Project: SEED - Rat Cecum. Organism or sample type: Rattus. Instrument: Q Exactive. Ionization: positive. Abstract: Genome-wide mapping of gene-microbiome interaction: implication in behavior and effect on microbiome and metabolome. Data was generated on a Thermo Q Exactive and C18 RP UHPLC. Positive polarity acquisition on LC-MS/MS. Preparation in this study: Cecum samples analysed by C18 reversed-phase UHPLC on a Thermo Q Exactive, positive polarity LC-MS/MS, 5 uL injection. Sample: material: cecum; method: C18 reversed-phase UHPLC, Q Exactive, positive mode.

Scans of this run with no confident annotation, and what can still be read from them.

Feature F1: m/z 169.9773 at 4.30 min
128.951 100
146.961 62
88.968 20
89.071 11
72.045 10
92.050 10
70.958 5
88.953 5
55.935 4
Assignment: Likely inorganic or metal-containing ion.

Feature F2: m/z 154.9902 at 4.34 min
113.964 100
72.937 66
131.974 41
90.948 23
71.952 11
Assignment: Likely inorganic or metal-containing ion.

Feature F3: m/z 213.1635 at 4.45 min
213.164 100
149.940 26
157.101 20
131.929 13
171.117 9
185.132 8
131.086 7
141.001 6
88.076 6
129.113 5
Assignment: Composition C16H21+; not identified further.

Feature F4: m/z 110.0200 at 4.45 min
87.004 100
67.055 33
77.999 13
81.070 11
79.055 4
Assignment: Likely magnesium adduct ion: MgC2H4N3O+. This scan alone may not settle the call.

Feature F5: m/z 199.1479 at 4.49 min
199.148 100 precursor
74.097 32
143.085 26 C11H11+
157.101 22 C12H13+
100.076 9
131.086 5 C10H11+
117.960 4
171.117 4 C13H15+
189.019 2
117.070 2 C9H9+
Assignment: Composition C15H19+; not identified further.

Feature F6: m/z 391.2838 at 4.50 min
355.264 100 C24H35O2+
96.044 41
337.252 36 C24H33O+
159.117 33 C12H15+
147.117 22 C11H15+
95.086 19 C7H11+
161.133 19 C12H17+
133.101 17 C10H13+
121.101 16 C9H13+
81.070 15 C6H9+
Assignment: C24H39O4+; most likely C24H38O4 as [M+H]+. No structure assigned. Likely class: Steroids and steroid derivatives.
Possible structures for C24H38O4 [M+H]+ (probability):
  3alpha,12beta-Dihydroxy-5beta-chol-9(11)-en-24-oic Acid, CC(CCC(=O)O)C1CCC2C3CCC4CC(O)CCC4(C)C3=CC(O)C12C, p=0.15
  3beta-Hydroxy-11-oxo-5beta-cholan-24-oic Acid, CC(CCC(=O)O)C1CCC2C3CCC4CC(O)CCC4(C)C3C(=O)CC12C, p=0.08
  3alpha,7beta-Dihydroxy-5beta-chol-22-en-24-oic Acid, CC(C=CC(=O)O)C1CCC2C3C(O)CC4CC(O)CCC4(C)C3CCC12C, p=0.06
  7beta-Hydroxy-12-oxo-5beta-cholan-24-oic Acid, CC(CCC(=O)O)C1CCC2C3C(O)CC4CCCCC4(C)C3CC(=O)C12C, p=0.05
  3beta,6beta-Dihydroxychol-4-en-24-oic Acid, CC(CCC(=O)O)C1CCC2C3CC(O)C4=CC(O)CCC4(C)C3CCC12C, p=0.04
  something else, p=0.62

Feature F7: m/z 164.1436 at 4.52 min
164.143 100 precursor
137.096 13
107.085 6 C8H11+
119.085 4 C9H11+
93.070 4 C7H9+
109.101 4 C8H13+
100.024 4
67.055 3 C5H7+
81.070 3 C6H9+
113.963 3
Assignment: Composition C11H18N+; not identified further.

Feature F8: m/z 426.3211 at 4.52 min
355.263 100 C24H35O2+
373.274 40 C24H37O3+
337.251 27
159.118 24 C12H15+
147.117 18 C11H15+
133.102 16 C10H13+
161.133 16 C12H17+
173.133 9 C13H17+
199.148 9 C15H19+
121.102 8 C9H13+
Assignment: [M+NH4]+ of C24H40O5, probably Muricholic acid, CC(CCC(=O)O)C1CCC2C3C(O)C(O)C4CC(O)CCC4(C)C3CCC12C. Likely class: Steroids and steroid derivatives.
Possible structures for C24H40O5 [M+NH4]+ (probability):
  Muricholic acid, CC(CCC(=O)O)C1CCC2C3C(O)C(O)C4CC(O)CCC4(C)C3CCC12C, p=0.72
  CC(CCC(=O)O)C1CCC2C3C(O)CC4CC(O)CCC4(C)C3C(O)CC12C, p=0.05
  something else, p=0.23

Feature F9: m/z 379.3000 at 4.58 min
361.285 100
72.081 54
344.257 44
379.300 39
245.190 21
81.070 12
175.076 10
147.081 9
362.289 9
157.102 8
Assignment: Small ions: 81.070 C6H9+, 72.081 C4H10N+.

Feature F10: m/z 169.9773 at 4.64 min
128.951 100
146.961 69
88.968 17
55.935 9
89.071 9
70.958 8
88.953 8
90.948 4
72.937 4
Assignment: Likely inorganic or metal-containing ion.

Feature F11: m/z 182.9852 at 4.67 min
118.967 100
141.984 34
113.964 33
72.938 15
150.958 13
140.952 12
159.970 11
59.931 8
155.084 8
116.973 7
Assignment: Likely inorganic or metal-containing ion.

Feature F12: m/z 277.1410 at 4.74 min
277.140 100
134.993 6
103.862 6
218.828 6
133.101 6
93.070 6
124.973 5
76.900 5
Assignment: Tentative composition C14H22NaO4+. This scan alone may not settle the call.

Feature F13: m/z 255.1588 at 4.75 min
195.138 100 C12H19O2+
109.101 19 C8H13+
139.075 14 C8H11O2+
232.927 8
167.143 7 C11H19O+
149.132 7 C11H17+
250.940 6
125.096 6 C8H13O+
137.096 6 C9H13O+
159.117 5 C12H15+
Assignment: C14H23O4+; most likely C14H22O4 as [M+H]+. No structure assigned.

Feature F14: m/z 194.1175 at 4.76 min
194.117 100 precursor
135.044 57 C8H7O2+
71.952 26
111.968 21
58.066 17 C3H8N+
130.989 11
112.978 10
129.979 8
57.070 8 C4H9+
109.101 7 C8H13+
Assignment: C11H16NO2+; most likely C11H16NO2 as [M]+. No structure assigned.
Possible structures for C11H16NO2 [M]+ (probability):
  (4-carboxyphenyl)methyl-trimethylazanium, C[N+](C)(C)Cc1ccc(C(=O)O)cc1, p=0.48
  (3-carboxyphenyl)methyl-trimethylazanium, C[N+](C)(C)Cc1cccc(C(=O)O)c1, p=0.03
  something else, p=0.49

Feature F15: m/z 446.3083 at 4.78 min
75.027 100 C3H7S+
446.310 41 precursor
92.053 28 C3H10NS+
428.298 15 C27H42NOS+
337.251 12 C24H33O+
174.095 6 C8H16NOS+
147.117 6 C11H15+
161.133 5 C12H17+
159.117 5 C12H15+
398.307 5
Assignment: Tentative composition C27H44NO2S+.
Possible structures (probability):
  CSCCNC(=O)CCC(C)C1CCC2C3C(O)C(O)C4CC(O)CCC4(C)C3CCC12C as [M+H-2H2O]+, p=0.17
  CSCCNC(=O)CCC(C)C1CCC2C3C(O)CC4CC(=O)CCC4(C)C3CCC12C as [M+H-H2O]+ (in silico), p=0.06
  something else, p=0.77

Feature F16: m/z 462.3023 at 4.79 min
75.027 100 C3H7S+
335.237 30 C24H31O+
92.053 27 C3H10NS+
444.292 25 C27H42NO2S+
462.304 23 precursor
317.226 21 C24H29+
209.132 14 C16H17+
227.143 14 C16H19O+
426.285 10
235.149 8
Assignment: [M+H-H2O]+ of C27H45NO4S; best candidate, uncertain: CSCCNC(=O)CCC(C)C1CCC2C3C(=O)CC4CC(O)CCC4(C)C3CC(O)C12C.
Possible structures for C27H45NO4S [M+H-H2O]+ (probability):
  CSCCNC(=O)CCC(C)C1CCC2C3C(=O)CC4CC(O)CCC4(C)C3CC(O)C12C, p=0.58
  something else, p=0.42

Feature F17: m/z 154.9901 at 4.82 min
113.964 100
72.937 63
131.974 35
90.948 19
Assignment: Likely inorganic or metal-containing ion.

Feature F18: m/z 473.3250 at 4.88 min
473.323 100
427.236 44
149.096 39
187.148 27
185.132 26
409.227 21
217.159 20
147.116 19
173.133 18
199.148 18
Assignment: Small ions: 173.133 C13H17+, 149.096 C10H13O+, 147.116 C11H15+.

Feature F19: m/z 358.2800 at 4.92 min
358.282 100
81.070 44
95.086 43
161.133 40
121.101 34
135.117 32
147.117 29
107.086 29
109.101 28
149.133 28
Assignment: Small ions: 149.133 C11H17+, 147.117 C11H15+, 135.117 C10H15+, 121.101 C9H13+, 109.101 C8H13+, 107.086 C8H11+, 95.086 C7H11+, 81.070 C6H9+.

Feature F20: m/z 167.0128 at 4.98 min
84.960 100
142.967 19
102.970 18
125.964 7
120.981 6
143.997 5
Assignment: Likely inorganic or metal-containing ion.

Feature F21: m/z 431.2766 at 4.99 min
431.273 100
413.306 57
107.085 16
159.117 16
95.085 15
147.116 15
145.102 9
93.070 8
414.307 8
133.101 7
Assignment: Small ions: 159.117 C12H15+, 147.116 C11H15+, 145.102 C11H13+, 133.101 C10H13+, 107.085 C8H11+, 95.085 C7H11+, 93.070 C7H9+.

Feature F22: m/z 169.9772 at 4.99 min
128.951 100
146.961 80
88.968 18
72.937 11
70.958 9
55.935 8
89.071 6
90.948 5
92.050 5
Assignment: Likely inorganic or metal-containing ion.

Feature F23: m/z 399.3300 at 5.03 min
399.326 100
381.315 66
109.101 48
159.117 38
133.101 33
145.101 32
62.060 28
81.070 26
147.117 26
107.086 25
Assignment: Small ions: 159.117 C12H15+, 147.117 C11H15+, 145.101 C11H13+, 133.101 C10H13+, 109.101 C8H13+, 107.086 C8H11+, 81.070 C6H9+, 62.060 C2H8NO+.

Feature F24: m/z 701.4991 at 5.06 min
333.242 100 C21H33O3+
315.231 58 C21H31O2+
297.220 26 C21H29O+
255.211 11 C19H27+
85.065 8 C5H9O+
682.276 6
354.288 6
147.117 6 C11H15+
126.928 6
253.198 5
Assignment: Tentative composition C42H69O8+. Likely class: Steroids and steroid derivatives.

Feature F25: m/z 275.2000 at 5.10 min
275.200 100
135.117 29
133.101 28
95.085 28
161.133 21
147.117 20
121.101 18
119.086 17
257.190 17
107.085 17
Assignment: Precursor loses H2O to 257.190. Small ions: 161.133 C12H17+, 147.117 C11H15+, 135.117 C10H15+, 133.101 C10H13+, 121.101 C9H13+, 119.086 C9H11+, 107.085 C8H11+, 95.085 C7H11+.

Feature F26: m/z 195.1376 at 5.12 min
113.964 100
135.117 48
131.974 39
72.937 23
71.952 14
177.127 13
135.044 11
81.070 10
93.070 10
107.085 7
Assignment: C12H19O2+; most likely C12H18O2 as [M+H]+. No structure assigned. Much of the strong signal is not assigned to this ion.

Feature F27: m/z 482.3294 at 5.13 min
75.027 100 C3H7S+
428.298 54 C27H42NOS+
92.053 28 C3H10NS+
337.252 28 C24H33O+
209.132 14 C16H17+
319.242 14 C24H31+
174.094 11 C8H16NOS+
213.164 9 C16H21+
429.301 9
446.308 9 C27H44NO2S+
Assignment: [M+H]+ of C27H47NO4S; best candidate, uncertain: CSCCNC(=O)CCC(C)C1CCC2C3C(O)CC4CC(O)CCC4(C)C3CC(O)C12C. Likely class: Steroids and steroid derivatives.
Possible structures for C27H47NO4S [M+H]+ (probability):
  CSCCNC(=O)CCC(C)C1CCC2C3C(O)CC4CC(O)CCC4(C)C3CC(O)C12C, p=0.52
  CSCCNC(=O)CCC(C)C1CCC2C3C(O)C(O)C4CC(O)CCC4(C)C3CCC12C, p=0.23
  something else, p=0.25

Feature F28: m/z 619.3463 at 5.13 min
315.167 100
202.084 87 C10H13NNaO2+
148.073 23 C7H11NNaO+
327.168 21
316.171 11
203.087 7
Assignment: [M+Na]+ of C33H48N4O6, probably Stercobilinogen, CCC1C(=O)NC(Cc2[nH]c(Cc3[nH]c(CC4NC(=O)C(C)C4CC)c(C)c3CCC(=O)O)c(CCC(=O)O)c2C)C1C.
Possible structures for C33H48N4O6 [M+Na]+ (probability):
  Stercobilinogen, CCC1C(=O)NC(Cc2[nH]c(Cc3[nH]c(CC4NC(=O)C(C)C4CC)c(C)c3CCC(=O)O)c(CCC(=O)O)c2C)C1C, p=0.77
  something else, p=0.23

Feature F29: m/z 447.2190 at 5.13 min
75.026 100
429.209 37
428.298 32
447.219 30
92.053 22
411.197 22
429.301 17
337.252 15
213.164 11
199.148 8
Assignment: Precursor loses H2O to 429.209, 2 H2O to 411.197.

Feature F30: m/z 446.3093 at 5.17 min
75.027 100 C3H7S+
428.300 37 C27H42NOS+
337.253 27 C24H33O+
92.053 25 C3H10NS+
429.209 23
411.201 18
319.242 8 C24H31+
429.300 8
213.163 8 C16H21+
105.070 6 C8H9+
Assignment: [M+H-2H2O]+ of C27H47NO4S; best candidate, uncertain: CSCCNC(=O)CCC(C)C1CCC2C3C(O)CC4CC(O)CCC4(C)C3CC(O)C12C.
Possible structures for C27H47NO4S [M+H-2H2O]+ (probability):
  CSCCNC(=O)CCC(C)C1CCC2C3C(O)CC4CC(O)CCC4(C)C3CC(O)C12C, p=0.66
  something else, p=0.34
